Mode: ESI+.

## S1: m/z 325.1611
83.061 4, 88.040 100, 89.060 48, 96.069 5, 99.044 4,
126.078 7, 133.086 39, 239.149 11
Fragments with one fitting formula: 133.086 C6H13O3+, 89.060 C4H9O2+, 88.040 C3H6NO2+. Often a marker: 133.086 (polyethylene glycol unit), 89.060 (polyethylene glycol unit); isomers are possible. Ranked ion formulas (unconfirmed): C12H25N2O8+, score 0.29. tR 8.5 min.

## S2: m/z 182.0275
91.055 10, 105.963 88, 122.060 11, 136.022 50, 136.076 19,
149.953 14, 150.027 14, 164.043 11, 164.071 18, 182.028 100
Ion formula probably C8H8NO2S+. tR 8.8 min.

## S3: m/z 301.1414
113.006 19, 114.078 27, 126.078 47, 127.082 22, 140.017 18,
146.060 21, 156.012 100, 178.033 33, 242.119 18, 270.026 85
Unknown. tR 9.0 min.

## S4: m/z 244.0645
93.058 11 C6H7N+•, 96.068 7, 106.065 37 C7H8N+, 118.065 7 C8H8N+, 120.081 100 C8H10N+,
127.112 14, 168.001 9, 226.054 11 C10H12NO3S+ (H2O lost), 226.098 27, 244.064 31 C10H14NO4S+ (precursor)
Likely formula C10H13NO4S ([M+H]+, ion C10H14NO4S+). Estimated probability 0.73. tR 9.1 min.

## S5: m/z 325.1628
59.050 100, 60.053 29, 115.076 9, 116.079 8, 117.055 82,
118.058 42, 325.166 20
Fragments with one fitting formula: 117.055 C5H9O3+, 115.076 C6H11O2+, 59.050 C3H7O+. tR 9.6 min.

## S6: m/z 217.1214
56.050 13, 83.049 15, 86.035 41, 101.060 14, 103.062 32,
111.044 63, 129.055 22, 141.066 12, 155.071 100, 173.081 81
Fragments with one fitting formula: 111.044 C6H7O2+, 101.060 C5H9O2+, 83.049 C5H7O+, 56.050 C3H6N+. tR 9.7 min.

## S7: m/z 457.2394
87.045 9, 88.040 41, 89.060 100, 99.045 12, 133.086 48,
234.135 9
Fragments with one fitting formula: 133.086 C6H13O3+, 99.045 C5H7O2+, 89.060 C4H9O2+, 88.040 C3H6NO2+, 87.045 C4H7O2+. Often a marker: 133.086 (polyethylene glycol unit), 89.060 (polyethylene glycol unit); isomers are possible. Ranked ion formulas (unconfirmed): C18H37N2O11+, score 0.14. tR 9.7 min.

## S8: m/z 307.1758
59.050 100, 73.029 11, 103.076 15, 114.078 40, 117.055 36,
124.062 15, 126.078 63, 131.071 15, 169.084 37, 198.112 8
Fragments with one fitting formula: 131.071 C6H11O3+, 117.055 C5H9O3+, 103.076 C5H11O2+, 73.029 C3H5O2+, 59.050 C3H7O+. tR 9.8 min.

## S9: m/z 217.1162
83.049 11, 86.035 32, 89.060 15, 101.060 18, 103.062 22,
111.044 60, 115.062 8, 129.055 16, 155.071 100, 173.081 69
Fragments with one fitting formula: 89.060 C4H9O2+. tR 10.0 min.

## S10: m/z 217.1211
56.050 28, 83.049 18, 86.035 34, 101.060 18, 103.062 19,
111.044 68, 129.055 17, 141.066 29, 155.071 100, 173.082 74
Fragments with one fitting formula: 111.044 C6H7O2+, 101.060 C5H9O2+, 83.049 C5H7O+, 56.050 C3H6N+. tR 10.1 min.

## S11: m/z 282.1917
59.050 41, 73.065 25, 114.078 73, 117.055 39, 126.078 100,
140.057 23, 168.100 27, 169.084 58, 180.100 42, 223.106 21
Fragments with one fitting formula: 73.065 C4H9O+, 59.050 C3H7O+. tR 10.2 min.

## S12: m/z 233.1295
59.050 21 C3H7O+, 69.070 8 C5H9+, 87.044 15 C4H7O2+, 95.086 19 C7H11+, 103.039 100,
113.096 46 C7H13O+, 157.123 11, 173.097 21 C12H13O+ (CH4N2O lost), 187.088 10 C11H11N2O+ (C2H6O lost), 233.130 14 C13H17N2O2+ (precursor)
Ion formula probably C13H17N2O2+. A better scan would help confirm this. Estimated probability 0.72. tR 10.2 min.

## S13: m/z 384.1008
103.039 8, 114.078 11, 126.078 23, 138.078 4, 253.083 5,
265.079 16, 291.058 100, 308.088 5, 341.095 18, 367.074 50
Neutral losses: NH3 to 367.074, HNCO to 341.095. Fragments with one fitting formula: 103.039 C4H7O3+. tR 10.3 min.

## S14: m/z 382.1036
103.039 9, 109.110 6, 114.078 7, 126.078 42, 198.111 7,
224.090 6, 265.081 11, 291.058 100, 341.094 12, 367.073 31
Fragments with one fitting formula: 103.039 C4H7O3+. tR 10.4 min.

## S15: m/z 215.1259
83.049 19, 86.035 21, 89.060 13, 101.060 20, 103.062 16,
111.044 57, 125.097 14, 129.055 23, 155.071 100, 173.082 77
Fragments with one fitting formula: 155.071 C8H11O3+, 89.060 C4H9O2+. tR 10.5 min.

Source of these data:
Mass spectrometer: Q Exactive
Preparation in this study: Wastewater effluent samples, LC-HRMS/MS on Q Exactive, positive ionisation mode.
Method: positive mode LC-MS/MS Q Exactive
Material: wastewater effluent
Data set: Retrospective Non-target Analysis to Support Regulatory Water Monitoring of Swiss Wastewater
Tags: wastewater, wastewater effluent
